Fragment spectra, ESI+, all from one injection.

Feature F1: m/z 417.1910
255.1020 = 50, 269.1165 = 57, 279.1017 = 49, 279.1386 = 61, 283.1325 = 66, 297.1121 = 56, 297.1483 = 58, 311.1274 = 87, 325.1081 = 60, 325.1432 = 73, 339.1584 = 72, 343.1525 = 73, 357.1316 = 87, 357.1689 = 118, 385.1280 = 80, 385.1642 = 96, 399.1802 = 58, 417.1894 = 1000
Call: Ion C23H29O7+, likely [M+H]+ of C23H28O7; structure open. tR 616 s.
Fragment ions: 255.1020 = C16H15O3+ | 279.1386 = C19H19O2+ | 283.1325 = C18H19O3+ | 297.1121 = C18H17O4+ | 297.1483 = C19H21O3+ | 311.1274 = C19H19O4+ | 325.1432 = C20H21O4+ (loss of C3H8O3) | 339.1584 = C21H23O4+ (loss of C2H6O3) | 385.1642 = C22H25O6+ (loss of CH4O) | 399.1802 = C23H27O6+ (loss of H2O) | 417.1894 = precursor

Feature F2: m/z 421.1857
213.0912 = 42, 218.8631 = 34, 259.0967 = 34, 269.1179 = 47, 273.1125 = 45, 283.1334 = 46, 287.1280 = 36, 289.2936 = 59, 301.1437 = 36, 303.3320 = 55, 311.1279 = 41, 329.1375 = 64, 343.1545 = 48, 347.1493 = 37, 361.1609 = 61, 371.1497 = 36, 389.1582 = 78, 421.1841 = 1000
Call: Ion C22H29O8+, likely [M+H]+ of C22H28O8; structure open. tR 616 s.
Fragment ions: 213.0912 = C14H13O2+ | 259.0967 = C15H15O4+ | 269.1179 = C17H17O3+ | 273.1125 = C16H17O4+ | 283.1334 = C18H19O3+ | 287.1280 = C17H19O4+ | 301.1437 = C18H21O4+ | 311.1279 = C19H19O4+ | 343.1545 = C20H23O5+ (loss of C2H6O3) | 347.1493 = C19H23O6+ (loss of C3H6O2) | 371.1497 = C21H23O6+ (loss of CH6O2) | 421.1841 = precursor

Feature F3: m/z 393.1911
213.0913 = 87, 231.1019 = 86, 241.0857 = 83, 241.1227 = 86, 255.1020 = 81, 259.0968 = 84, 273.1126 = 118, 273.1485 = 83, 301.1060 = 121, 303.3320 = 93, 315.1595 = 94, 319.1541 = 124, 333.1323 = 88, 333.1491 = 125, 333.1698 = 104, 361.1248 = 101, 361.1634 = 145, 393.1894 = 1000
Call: Ion formula probably C21H29O7+. This scan alone may not settle the call. tR 616 s.
Fragment ions: 213.0913 = C14H13O2+ | 231.1019 = C14H15O3+ | 241.1227 = C16H17O2+ | 259.0968 = C15H15O4+ | 273.1126 = C16H17O4+ | 273.1485 = C17H21O3+ | 315.1595 = C19H23O4+ (loss of C2H6O3) | 319.1541 = C18H23O5+ (loss of C3H6O2) | 333.1698 = C19H25O5+ (loss of C2H4O2) | 393.1894 = precursor

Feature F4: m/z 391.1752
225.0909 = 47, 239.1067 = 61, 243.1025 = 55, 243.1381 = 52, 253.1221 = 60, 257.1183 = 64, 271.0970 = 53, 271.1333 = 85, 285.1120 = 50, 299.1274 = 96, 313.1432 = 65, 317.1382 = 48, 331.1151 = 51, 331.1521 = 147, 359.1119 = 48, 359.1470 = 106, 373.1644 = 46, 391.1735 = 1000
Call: Mass differences fit H2O to 373.1644. tR 617 s.

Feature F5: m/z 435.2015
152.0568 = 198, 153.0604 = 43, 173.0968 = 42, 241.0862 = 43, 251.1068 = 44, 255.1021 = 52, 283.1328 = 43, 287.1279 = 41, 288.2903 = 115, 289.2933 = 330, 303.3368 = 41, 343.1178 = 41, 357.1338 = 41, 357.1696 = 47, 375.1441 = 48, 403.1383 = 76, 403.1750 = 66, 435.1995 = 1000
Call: Mass differences fit CH4O to 403.1750. tR 617 s.

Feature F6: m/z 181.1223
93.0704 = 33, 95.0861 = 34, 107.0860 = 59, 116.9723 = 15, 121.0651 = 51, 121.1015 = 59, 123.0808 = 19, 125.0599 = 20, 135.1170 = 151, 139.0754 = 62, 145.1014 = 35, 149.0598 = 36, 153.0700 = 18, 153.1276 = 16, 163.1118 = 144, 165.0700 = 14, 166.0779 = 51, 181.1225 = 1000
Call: [M+H]+ of C11H16O2, probably Dihydroactinidiolide, CC1(C)CCCC2(C)OC(=O)C=C12. Likely class: Benzofurans. tR 617 s.
Possible structures for C11H16O2 [M+H]+ (probability): Dihydroactinidiolide, CC1(C)CCCC2(C)OC(=O)C=C12 81% | not listed 19%
Fragment ions: 93.0704 = C7H9+ (loss of C4H8O2) | 95.0861 = C7H11+ (loss of C4H6O2) | 107.0860 = C8H11+ (loss of C3H6O2) | 121.0651 = C8H9O+ (loss of C3H8O) | 121.1015 = C9H13+ (loss of C2H4O2) | 123.0808 = C8H11O+ (loss of C3H6O) | 125.0599 = C7H9O2+ (loss of C4H8) | 135.1170 = C10H15+ (loss of CH2O2) | 139.0754 = C8H11O2+ (loss of C3H6) | 145.1014 = C11H13+ (loss of 2 H2O) | 153.1276 = C10H17O+ (loss of CO) | 163.1118 = C11H15O+ (loss of H2O) | 181.1225 = precursor

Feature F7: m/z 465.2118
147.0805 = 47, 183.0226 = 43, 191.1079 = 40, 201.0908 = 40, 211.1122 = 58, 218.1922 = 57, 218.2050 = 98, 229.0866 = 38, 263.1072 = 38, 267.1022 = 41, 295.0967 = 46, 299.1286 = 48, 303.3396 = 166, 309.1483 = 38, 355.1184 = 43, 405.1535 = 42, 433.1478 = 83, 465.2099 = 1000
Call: Unknown. tR 618 s.

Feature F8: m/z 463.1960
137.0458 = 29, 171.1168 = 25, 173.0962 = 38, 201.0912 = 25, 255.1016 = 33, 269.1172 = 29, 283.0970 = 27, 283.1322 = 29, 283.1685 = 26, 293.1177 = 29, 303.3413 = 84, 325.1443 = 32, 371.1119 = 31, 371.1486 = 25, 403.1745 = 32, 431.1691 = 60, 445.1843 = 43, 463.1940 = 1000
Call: Mass differences fit C2H4O2 to 403.1745, C6H12O6 to 283.1322. Fragments with one fitting formula: 171.1168 C13H15+, 137.0458 C5H5N4O+. tR 618 s.

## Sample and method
Listed for the study as a whole: Synechococcus, environmental samples
Mass spectrometer: Orbitrap QExactive HF
Study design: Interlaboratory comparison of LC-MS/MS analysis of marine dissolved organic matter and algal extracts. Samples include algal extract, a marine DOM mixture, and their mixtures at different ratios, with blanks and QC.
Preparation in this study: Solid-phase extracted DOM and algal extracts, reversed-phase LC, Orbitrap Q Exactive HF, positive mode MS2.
Material: mixture of algal extract and marine DOM
Study: DOM Interlab-LCMS 2021 - lab15
